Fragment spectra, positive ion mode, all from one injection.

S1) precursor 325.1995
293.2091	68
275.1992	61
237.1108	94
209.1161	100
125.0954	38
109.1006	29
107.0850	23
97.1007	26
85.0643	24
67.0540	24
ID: Fragment formulas: 237.1108 C13H17O4+, 209.1161 C12H17O3+, 125.0954 C8H13O+, 109.1006 C8H13+. Tentative composition C18H29O5+. tR 9.5 min.

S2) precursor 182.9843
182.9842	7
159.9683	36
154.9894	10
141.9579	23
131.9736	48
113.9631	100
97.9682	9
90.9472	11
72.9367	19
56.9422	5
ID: Likely inorganic or metal-containing ion. tR 9.6 min.

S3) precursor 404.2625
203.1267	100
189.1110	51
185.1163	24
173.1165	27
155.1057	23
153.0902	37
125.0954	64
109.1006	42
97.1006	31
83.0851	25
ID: Fragments: 203.1267 C10H19O4+, 189.1110 C9H17O4+, 125.0954 C8H13O+, 109.1006 C8H13+. Likely formula C20H34O7 ([M+NH4]+, ion C20H38NO7+). tR 9.6 min.
Structure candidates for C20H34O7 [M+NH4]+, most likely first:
- 10-(9-carboxynonanoyloxy)-10-oxodecanoic acid, O=C(O)CCCCCCCCC(=O)OC(=O)CCCCCCCCC(=O)O, p=0.07
- COC(=O)CCCCCCCC(=O)OC(=O)CCCCCCCC(=O)OC (in silico), p=0.03
- something else, p=0.90

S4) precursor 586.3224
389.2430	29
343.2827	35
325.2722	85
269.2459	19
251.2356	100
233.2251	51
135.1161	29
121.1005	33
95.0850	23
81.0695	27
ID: Low-mass fragments fit 135.1161 C10H15+, 121.1005 C9H13+, 95.0850 C7H11+, 81.0695 C6H9+. Ranked ion formulas (unconfirmed): C28H49N3O8P+, score 0.26; C29H49ClN3O7+, score 0.09. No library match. tR 9.6 min.

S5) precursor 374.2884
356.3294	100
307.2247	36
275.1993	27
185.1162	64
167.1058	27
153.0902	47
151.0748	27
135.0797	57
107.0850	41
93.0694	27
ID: Fragments: 185.1162 C10H17O3+, 153.0902 C9H13O2+, 135.0797 C9H11O+, 107.0850 C8H11+. Tentative composition C20H40NO5+. tR 9.7 min.

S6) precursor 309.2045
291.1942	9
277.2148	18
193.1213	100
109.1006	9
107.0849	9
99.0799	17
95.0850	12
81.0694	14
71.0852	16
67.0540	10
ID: Assigned ions: 193.1213 C12H17O2+, 99.0799 C6H11O+, 81.0694 C6H9+, 71.0852 C5H11+. Tentatively the lipid FA 18:4;O2 (C18H28O4, [M+H]+). tR 9.7 min.

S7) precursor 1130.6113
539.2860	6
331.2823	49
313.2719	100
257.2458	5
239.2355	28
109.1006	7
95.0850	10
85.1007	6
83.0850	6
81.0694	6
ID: Tentatively the lipid SQMG 16:0 (C25H48O11S, [2M+NH4]+). Another ion of the same compound would help confirm this. tR 9.7 min.

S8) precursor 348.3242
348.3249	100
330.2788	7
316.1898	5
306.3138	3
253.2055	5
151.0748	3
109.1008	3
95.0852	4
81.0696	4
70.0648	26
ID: Losses from the precursor: C2H2O to 306.3138. Assigned ions: 95.0852 C7H11+, 81.0696 C6H9+, 70.0648 C4H8N+. Tentative composition C23H42NO+. tR 9.7 min.

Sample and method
Source given for the study: environmental samples
Extract: PPL solid-phase extraction
Material: algae extract
Method: laboratory 30
Study: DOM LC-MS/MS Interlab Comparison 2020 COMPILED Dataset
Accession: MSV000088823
